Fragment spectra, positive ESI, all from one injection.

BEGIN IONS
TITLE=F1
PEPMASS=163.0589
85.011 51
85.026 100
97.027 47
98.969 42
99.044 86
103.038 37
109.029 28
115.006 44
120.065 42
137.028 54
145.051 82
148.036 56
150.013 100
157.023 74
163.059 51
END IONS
Losses from the precursor: C2H4O2 to 103.038, C6H6 to 85.011. Tentative composition C6H11O5+. A better scan would help confirm this. Eluted at 35 s.

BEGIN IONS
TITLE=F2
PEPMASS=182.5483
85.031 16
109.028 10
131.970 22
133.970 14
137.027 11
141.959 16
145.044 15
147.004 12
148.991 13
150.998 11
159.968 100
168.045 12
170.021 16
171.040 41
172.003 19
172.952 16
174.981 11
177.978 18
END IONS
Reads as inorganic or metal-containing ion. A better scan would help confirm this. Confidence 0.78. Eluted at 36 s.

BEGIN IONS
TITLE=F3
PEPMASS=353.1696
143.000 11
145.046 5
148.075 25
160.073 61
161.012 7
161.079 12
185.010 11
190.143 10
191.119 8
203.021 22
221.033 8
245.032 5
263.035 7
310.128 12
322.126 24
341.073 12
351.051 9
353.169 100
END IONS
Losses from the precursor: CH5N to 322.126, C6H10O5 to 191.119. [M+H]+ of C17H24N2O6; a weak lead is CNCCc1c[nH]c2ccc(OC3OC(CO)C(O)C(O)C3O)cc12 or something close to it. A better scan would help confirm this. Confidence 0.58. Eluted at 37 s.
Possible structures for C17H24N2O6 [M+H]+ (probability): CNCCc1c[nH]c2ccc(OC3OC(CO)C(O)C(O)C3O)cc12, p=0.58 | CNCCc1c[nH]c2cc(OC3OC(CO)C(O)C(O)C3O)ccc12 (in silico), p=0.03 | none of these, p=0.39

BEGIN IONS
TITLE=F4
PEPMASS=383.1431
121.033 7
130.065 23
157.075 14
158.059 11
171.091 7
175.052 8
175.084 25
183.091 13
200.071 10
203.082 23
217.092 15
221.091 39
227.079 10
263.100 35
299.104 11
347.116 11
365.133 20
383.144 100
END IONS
Losses from the precursor: H2O to 365.133, C6H10O5 to 221.091. Likely formula C17H22N2O8 ([M+H]+, ion C17H23N2O8+). A better scan would help confirm this. Confidence 0.85. Eluted at 38 s.

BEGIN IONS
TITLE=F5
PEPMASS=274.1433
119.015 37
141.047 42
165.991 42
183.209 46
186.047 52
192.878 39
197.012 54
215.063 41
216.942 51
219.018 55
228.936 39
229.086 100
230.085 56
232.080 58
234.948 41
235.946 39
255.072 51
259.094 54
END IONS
Losses from the precursor: C2H7N to 229.086. Tentative composition C16H20NO3+. A better scan would help confirm this. Much of the strong signal is not assigned to this ion. Eluted at 39 s.

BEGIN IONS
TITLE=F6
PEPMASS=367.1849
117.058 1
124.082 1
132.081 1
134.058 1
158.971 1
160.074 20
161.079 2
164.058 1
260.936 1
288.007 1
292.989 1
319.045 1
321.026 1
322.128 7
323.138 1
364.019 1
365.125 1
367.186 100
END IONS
Losses from the precursor: C2H7N to 322.128. Fragments: 322.128 C16H20NO6+, 160.074 C10H10NO+. [M+H]+ of C18H26N2O6; a weak lead is CN(C)CCc1c[nH]c2ccc(OC3OC(CO)C(O)C(O)C3O)cc12 or something close to it. Confidence 0.52. Eluted at 39 s.
Possible structures for C18H26N2O6 [M+H]+ (probability): CN(C)CCc1c[nH]c2ccc(OC3OC(CO)C(O)C(O)C3O)cc12, p=0.52 | CN(C)CCc1c[nH]c2cc(OC3OC(CO)C(O)C(O)C3O)ccc12, p=0.18 | none of these, p=0.30

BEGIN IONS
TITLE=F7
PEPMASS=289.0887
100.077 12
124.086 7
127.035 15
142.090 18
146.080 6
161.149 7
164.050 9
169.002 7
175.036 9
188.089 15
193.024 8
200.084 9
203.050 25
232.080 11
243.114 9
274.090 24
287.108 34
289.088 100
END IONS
Losses from the precursor: C6H10O5 to 127.035. Ion formula C10H18NaO8+; adduct and structure open. A better scan would help confirm this. Eluted at 40 s.

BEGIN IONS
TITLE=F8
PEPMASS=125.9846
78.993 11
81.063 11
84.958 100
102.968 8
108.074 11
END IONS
Probably not a sample metabolite as such: calcium adduct ion, CaC3H4NO2+. Confidence 0.89. Eluted at 40 s.

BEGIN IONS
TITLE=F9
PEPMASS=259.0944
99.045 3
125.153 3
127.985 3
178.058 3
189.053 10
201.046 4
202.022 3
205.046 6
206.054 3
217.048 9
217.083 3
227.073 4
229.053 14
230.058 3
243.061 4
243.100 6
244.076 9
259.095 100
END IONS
Losses from the precursor: C2H2O to 217.083, C3H6 to 217.048. Ion formula C15H15O4+; adduct and structure open. A better scan would help confirm this. Eluted at 40 s.

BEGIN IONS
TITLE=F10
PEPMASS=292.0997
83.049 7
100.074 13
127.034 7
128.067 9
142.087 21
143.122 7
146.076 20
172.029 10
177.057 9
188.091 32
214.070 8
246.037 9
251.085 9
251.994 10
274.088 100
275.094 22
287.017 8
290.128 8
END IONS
Losses from the precursor: H2O to 274.088. Tentative composition C11H18NO8+. A better scan would help confirm this. Eluted at 41 s.

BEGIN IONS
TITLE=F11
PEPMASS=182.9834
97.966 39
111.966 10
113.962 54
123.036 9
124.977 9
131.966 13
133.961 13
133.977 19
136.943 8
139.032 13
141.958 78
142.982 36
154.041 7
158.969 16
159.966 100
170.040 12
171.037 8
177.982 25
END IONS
Reads as inorganic or metal-containing ion. A better scan would help confirm this. Confidence 0.77. Eluted at 42 s.

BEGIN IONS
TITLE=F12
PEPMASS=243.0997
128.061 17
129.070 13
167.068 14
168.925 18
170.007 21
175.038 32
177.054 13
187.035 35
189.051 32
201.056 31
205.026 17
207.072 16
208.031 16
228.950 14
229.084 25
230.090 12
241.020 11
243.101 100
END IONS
Losses from the precursor: C5H8 to 175.038. Ion formula C15H15O3+; adduct and structure open. A better scan would help confirm this. Eluted at 46 s.

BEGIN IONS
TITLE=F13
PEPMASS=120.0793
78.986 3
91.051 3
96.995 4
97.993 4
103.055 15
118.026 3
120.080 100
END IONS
Tentative composition C8H10N+. Eluted at 49 s.

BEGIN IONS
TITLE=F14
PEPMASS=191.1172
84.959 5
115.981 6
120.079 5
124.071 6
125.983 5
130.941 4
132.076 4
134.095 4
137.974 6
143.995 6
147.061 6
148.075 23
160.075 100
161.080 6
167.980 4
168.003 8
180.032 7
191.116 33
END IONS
Losses from the precursor: CH5N to 160.075. Likely formula C11H14N2O ([M+H]+, ion C11H15N2O+). Likely class: Indoles and derivatives. A better scan would help confirm this. Confidence 0.93. Eluted at 50 s.
Possible structures for C11H14N2O [M+H]+ (probability): N-Methylserotonin, CNCCc1c[nH]c2ccc(O)cc12, p=0.22 | Norpsilocin, CNCCc1c[nH]c2cccc(O)c12, p=0.06 | alline, CN1CCC2(O)c3ccccc3NC12, p=0.04 | none of these, p=0.68

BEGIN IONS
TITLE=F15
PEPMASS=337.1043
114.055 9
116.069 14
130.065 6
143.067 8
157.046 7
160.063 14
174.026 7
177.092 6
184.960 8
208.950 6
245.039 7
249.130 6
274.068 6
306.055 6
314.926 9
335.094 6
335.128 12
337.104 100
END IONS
Ion formula C18H18NaO5+; adduct and structure open. Another ion of the same compound would help confirm this. Eluted at 50 s.

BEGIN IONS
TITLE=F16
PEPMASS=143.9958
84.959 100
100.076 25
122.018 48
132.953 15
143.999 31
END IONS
Reads as inorganic or metal-containing ion. A better scan would help confirm this. Confidence 0.74. Eluted at 52 s.

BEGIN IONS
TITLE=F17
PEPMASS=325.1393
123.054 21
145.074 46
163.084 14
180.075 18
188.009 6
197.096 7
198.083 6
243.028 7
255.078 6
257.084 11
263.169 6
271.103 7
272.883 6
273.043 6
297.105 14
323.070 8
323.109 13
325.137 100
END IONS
Losses from the precursor: C6H10O5 to 163.084, C6H12O6 to 145.074. Likely formula C15H20N2O6 ([M+H]+, ion C15H21N2O6+). Likely class: Organooxygen compounds. A better scan would help confirm this. Confidence 0.92. Eluted at 52 s.
Possible structures for C15H20N2O6 [M+H]+ (probability): Cc1ccc2nc(COC3OC(CO)C(O)C(O)C3O)[nH]c2c1 (in silico), p=0.13 | none of these, p=0.87

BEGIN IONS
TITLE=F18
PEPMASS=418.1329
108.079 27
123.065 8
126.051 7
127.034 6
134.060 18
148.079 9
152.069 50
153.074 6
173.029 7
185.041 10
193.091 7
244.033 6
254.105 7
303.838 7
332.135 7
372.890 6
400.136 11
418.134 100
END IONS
Losses from the precursor: C3H2O3 to 332.135. [M+H]+ of C17H23NO11; a weak lead is Cc1ncc(COC2OC(COC(=O)CC(=O)O)C(O)C(O)C2O)c(CO)c1O or something close to it. A better scan would help confirm this. Confidence 0.66. Eluted at 54 s.
Possible structures for C17H23NO11 [M+H]+ (probability): Cc1ncc(COC2OC(COC(=O)CC(=O)O)C(O)C(O)C2O)c(CO)c1O, p=0.66 | none of these, p=0.34

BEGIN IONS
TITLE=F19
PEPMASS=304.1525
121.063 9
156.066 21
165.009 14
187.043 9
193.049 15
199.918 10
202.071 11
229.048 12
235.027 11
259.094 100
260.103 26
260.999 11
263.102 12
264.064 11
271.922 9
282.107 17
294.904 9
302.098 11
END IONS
Losses from the precursor: C2H7N to 259.094. Tentative composition C17H22NO4+. A better scan would help confirm this. Confidence 0.81. Eluted at 57 s.

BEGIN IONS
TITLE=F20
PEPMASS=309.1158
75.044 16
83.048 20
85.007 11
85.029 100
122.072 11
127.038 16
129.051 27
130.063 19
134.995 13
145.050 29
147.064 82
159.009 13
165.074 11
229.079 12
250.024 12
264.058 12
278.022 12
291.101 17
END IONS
Losses from the precursor: C6H10O5 to 147.064, C6H12O6 to 129.051. Main product ions: 147.064 C6H11O4+, 145.050 C6H9O4+, 85.029 C4H5O2+, 83.048 C5H7O+. Tentative composition C12H21O9+. Confidence 0.68. Eluted at 60 s.
Possible structures (probability): Neohesperidose, CC1OC(OC2C(O)OC(CO)C(O)C2O)C(O)C(O)C1O as [M+H-H2O]+, p=0.25 | OCC1OC(OC2C3COC2C(O)CO3)C(O)C(O)C1O as [M+H]+, p=0.03 | none of these, p=0.72

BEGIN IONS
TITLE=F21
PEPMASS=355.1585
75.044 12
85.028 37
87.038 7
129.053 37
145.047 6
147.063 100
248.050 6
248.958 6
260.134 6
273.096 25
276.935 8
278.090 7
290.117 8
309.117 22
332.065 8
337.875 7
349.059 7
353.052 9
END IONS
Losses from the precursor: C2H6O to 309.117. Tentative composition C14H27O10+. Confidence 0.57. Eluted at 62 s.
Possible structures for C14H26O10 [M+H]+ (probability): Ethyl rutinoside, CCOC1OC(COC2OC(C)C(O)C(O)C2O)C(O)C(O)C1O, p=0.38 | none of these, p=0.62

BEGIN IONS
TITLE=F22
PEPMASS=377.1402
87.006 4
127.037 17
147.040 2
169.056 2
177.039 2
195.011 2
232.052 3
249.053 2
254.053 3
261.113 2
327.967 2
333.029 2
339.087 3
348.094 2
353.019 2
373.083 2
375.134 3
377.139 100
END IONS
Ion formula C14H26NaO10+; adduct and structure open. Another ion of the same compound would help confirm this. Eluted at 63 s.

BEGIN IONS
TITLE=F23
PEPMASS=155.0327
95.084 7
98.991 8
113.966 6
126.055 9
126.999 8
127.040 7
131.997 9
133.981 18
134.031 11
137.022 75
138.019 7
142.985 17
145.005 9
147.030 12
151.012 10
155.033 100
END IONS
Losses from the precursor: H2O to 137.022. Ion formula C7H7O4+; adduct and structure open. A better scan would help confirm this. Eluted at 65 s.

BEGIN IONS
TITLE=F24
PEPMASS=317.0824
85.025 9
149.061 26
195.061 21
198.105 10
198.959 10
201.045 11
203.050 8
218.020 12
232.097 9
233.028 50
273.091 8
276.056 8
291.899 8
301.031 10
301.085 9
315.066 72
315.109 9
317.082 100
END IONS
Losses from the precursor: CO2 to 273.091. Tentative composition C11H18NaO9+. Another ion of the same compound would help confirm this. Eluted at 67 s.

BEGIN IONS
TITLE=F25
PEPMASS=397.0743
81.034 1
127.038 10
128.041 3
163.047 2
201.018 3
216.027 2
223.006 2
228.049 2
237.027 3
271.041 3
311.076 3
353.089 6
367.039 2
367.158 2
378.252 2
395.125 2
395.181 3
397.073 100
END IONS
Tentative composition C15H18NaO11+. A better scan would help confirm this. Eluted at 68 s.

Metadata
Organism: Citrus sinensis
MS platform: maXis 4G
Preparation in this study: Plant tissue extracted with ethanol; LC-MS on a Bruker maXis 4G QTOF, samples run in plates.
Material: Leaf
Hlb disease rating: 3
Strain: Valencia
Genotype: rootstock: Swingle
Project: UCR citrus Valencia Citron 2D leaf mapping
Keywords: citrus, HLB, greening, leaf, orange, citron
